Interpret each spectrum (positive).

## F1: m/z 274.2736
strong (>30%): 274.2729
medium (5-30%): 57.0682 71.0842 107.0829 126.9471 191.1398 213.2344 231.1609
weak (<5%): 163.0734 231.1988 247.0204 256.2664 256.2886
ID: Best ion formula, uncertain: C16H36NO2+. tR 352 s.

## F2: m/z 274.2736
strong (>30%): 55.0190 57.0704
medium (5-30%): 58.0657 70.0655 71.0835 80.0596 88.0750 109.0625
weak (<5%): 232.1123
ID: [M+H]+ of C16H35NO2; a weak lead is Lauryldiethanolamine, CCCCCCCCCCCCN(CCO)CCO or something close to it. Class: Fatty Acyls. (p = 0.61). tR 353 s.
Fragment ions: 88.0750 C4H10NO+; 70.0655 C4H8N+; 58.0657 C3H8N+; 57.0704 C4H9+
Candidates, with the chance of each: Lauryldiethanolamine, CCCCCCCCCCCCN(CCO)CCO as [M+H]+ (61%); Palmitic acid, CCCCCCCCCCCCCCCC(=O)O as [M+NH4]+ (17%); not listed (22%)

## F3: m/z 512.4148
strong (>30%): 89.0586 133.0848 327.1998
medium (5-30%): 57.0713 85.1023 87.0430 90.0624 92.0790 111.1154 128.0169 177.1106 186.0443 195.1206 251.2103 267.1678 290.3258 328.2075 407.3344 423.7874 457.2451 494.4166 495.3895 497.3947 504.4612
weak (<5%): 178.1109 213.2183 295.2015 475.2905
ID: Likely formula C26H54O8 ([M+NH4]+, ion C26H58NO8+). tR 353 s.

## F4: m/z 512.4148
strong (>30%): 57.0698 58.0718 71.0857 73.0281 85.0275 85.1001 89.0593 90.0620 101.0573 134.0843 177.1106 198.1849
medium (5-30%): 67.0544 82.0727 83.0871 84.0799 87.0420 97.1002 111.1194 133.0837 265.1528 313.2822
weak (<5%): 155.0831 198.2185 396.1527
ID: Best ion formula, uncertain: C26H58NO8+. Class: Organooxygen compounds. (p = 0.75). tR 353 s.
Fragment ions: 198.1849 C12H24NO+; 97.1002 C7H13+; 89.0593 C4H9O2+; 85.0275 C4H5O2+; 73.0281 C3H5O2+; 71.0857 C5H11+; 67.0544 C5H7+; 57.0698 C4H9+

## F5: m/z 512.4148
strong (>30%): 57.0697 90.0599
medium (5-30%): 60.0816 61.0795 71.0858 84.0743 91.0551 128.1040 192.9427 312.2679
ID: The ion is C26H58NO8+. This scan alone may not settle the call. (p = 0.95). tR 354 s.
Fragment ions: 91.0551 C7H7+; 71.0858 C5H11+; 57.0697 C4H9+
Candidates for C26H54O8 [M+NH4]+, with the chance of each: Dodecylheptaglycol, CCCCCCCCCCCCOCCOCCOCCOCCOCCOCCOCCO (30%); CCCCCCOCCOCCOCCOCCOCCOCCOCCOCCCCCC (10%); not listed (60%)

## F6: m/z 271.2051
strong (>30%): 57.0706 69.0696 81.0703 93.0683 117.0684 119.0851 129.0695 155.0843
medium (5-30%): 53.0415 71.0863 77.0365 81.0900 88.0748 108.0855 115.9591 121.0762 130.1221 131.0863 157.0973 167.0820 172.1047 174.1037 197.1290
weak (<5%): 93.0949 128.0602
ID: Likely formula C19H26O ([M+H]+, ion C19H27O+). (p = 0.72). tR 354 s.
Fragment ions: 174.1037 C12H14O+•; 131.0863 C10H11+; 129.0695 C10H9+; 119.0851 C9H11+; 81.0703 C6H9+; 71.0863 C5H11+; 69.0696 C5H9+; 57.0706 C4H9+

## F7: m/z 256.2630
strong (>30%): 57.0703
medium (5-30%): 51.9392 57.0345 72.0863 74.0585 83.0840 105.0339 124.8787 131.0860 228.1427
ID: The ion is C16H34NO+. tR 354 s.

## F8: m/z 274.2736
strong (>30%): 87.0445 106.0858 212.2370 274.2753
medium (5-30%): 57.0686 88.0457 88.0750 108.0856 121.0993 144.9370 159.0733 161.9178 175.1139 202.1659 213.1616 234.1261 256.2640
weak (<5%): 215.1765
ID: The ion is C16H36NO2+. tR 355 s.

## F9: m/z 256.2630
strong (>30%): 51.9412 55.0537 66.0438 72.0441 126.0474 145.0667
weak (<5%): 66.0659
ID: The ion is C16H34NO+. This scan alone may not settle the call. tR 356 s.

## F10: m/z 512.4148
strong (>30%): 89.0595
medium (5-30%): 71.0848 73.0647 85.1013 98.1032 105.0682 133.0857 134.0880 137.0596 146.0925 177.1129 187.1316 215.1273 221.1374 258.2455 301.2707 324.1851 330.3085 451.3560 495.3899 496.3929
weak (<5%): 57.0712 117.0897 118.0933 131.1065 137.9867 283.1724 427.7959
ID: Likely formula C26H54O8 ([M+NH4]+, ion C26H58NO8+). (p = 0.74). tR 356 s.
Fragment ions: 495.3899 C26H55O8+ (NH3 lost); 221.1374 C10H21O5+; 215.1273 C11H19O4+; 177.1129 C8H17O4+; 137.0596 C8H9O2+; 133.0857 C6H13O3+; 131.1065 C7H15O2+; 89.0595 C4H9O2+; 85.1013 C6H13+; 73.0647 C4H9O+; 71.0848 C5H11+
Candidates for C26H54O8 [M+NH4]+, with the chance of each: Dodecylheptaglycol, CCCCCCCCCCCCOCCOCCOCCOCCOCCOCCOCCO (30%); CCCCCCOCCOCCOCCOCCOCCOCCOCCOCCCCCC (13%); CCCCCCCOCCOCCOCCOCCOCCOCCOCCOCCCCC (3%); not listed (54%)

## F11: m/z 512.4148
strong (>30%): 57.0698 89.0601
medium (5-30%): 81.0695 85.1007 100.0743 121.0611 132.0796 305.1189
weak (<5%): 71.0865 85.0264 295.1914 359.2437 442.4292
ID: Best ion formula, uncertain: C26H58NO8+. (p = 0.64). tR 356 s.
Fragment ions: 89.0601 C4H9O2+; 85.1007 C6H13+; 81.0695 C6H9+; 57.0698 C4H9+
Candidates for C26H54O8 [M+NH4]+, with the chance of each: Dodecylheptaglycol, CCCCCCCCCCCCOCCOCCOCCOCCOCCOCCOCCO (28%); CC(C)(C)CCOCCOCCOCCOCCOCCOCCOCCOCCC(C)(C)C (3%); not listed (69%)

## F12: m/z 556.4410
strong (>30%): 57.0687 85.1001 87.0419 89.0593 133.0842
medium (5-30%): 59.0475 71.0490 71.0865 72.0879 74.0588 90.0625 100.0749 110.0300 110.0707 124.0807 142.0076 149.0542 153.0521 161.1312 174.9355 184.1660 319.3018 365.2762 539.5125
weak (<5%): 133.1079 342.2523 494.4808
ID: The ion is C28H62NO9+. tR 357 s.

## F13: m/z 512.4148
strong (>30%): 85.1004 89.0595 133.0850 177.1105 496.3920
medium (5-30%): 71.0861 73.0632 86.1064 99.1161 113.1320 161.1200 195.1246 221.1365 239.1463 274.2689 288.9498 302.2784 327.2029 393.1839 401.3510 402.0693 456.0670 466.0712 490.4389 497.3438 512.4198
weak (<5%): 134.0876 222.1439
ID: Likely formula C26H54O8 ([M+NH4]+, ion C26H58NO8+). This scan alone may not settle the call. (p = 0.77). tR 357 s.
Fragment ions: 512.4198 C26H58NO8+ (precursor); 327.2029 C14H31O8+; 195.1246 C11H17NO2+•; 133.0850 C6H13O3+; 113.1320 C8H17+; 99.1161 C7H15+; 89.0595 C4H9O2+; 85.1004 C6H13+; 71.0861 C5H11+
Candidates for C26H54O8 [M+NH4]+, with the chance of each: Dodecylheptaglycol, CCCCCCCCCCCCOCCOCCOCCOCCOCCOCCOCCO (35%); not listed (65%)

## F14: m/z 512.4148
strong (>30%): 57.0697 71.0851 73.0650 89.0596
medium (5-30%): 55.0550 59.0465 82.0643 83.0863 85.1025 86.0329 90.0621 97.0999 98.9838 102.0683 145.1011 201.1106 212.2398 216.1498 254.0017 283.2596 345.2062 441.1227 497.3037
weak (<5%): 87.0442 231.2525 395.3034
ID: Best ion formula, uncertain: C26H58NO8+. (p = 0.75). tR 357 s.
Fragment ions: 216.1498 C15H20O+•; 145.1011 C11H13+; 89.0596 C4H9O2+; 83.0863 C6H11+; 73.0650 C4H9O+; 71.0851 C5H11+; 57.0697 C4H9+; 55.0550 C4H7+

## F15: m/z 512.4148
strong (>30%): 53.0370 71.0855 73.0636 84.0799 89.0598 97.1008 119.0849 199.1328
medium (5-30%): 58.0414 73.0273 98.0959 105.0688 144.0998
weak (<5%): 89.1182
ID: Best ion formula, uncertain: C26H58NO8+. (p = 0.53). tR 357 s.
Fragment ions: 199.1328 C11H19O3+; 119.0849 C9H11+; 105.0688 C8H9+; 97.1008 C7H13+; 89.0598 C4H9O2+; 71.0855 C5H11+

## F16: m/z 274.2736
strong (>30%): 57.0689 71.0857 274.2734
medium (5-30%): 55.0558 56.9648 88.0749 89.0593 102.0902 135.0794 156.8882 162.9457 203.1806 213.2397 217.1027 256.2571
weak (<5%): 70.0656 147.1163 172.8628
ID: The ion is C16H36NO2+. tR 357 s.

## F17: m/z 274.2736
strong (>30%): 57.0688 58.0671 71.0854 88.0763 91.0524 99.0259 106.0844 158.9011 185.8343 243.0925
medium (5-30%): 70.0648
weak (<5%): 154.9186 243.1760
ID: Likely formula C16H35NO2 ([M+H]+, ion C16H36NO2+). Some main peaks are unassigned, so the spectrum may be mixed. tR 357 s.

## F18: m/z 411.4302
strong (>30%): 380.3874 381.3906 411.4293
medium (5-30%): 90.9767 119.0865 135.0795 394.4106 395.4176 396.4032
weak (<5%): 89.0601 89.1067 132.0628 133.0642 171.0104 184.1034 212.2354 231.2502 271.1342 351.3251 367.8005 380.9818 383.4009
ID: Best ion formula, uncertain: C26H55N2O+. tR 358 s.

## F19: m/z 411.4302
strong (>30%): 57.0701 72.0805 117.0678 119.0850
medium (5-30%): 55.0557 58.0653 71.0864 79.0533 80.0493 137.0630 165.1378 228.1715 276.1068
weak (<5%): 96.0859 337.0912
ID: Best ion formula, uncertain: C26H55N2O+. This scan alone may not settle the call. (p = 0.87). tR 358 s.
Fragment ions: 119.0850 C9H11+; 80.0493 C5H6N+; 79.0533 C6H7+; 72.0805 C4H10N+; 71.0864 C5H11+; 58.0653 C3H8N+; 57.0701 C4H9+

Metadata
Organism or sample type: Tunicata
Instrument: 6545 Q-TOF LC/MS
Preparation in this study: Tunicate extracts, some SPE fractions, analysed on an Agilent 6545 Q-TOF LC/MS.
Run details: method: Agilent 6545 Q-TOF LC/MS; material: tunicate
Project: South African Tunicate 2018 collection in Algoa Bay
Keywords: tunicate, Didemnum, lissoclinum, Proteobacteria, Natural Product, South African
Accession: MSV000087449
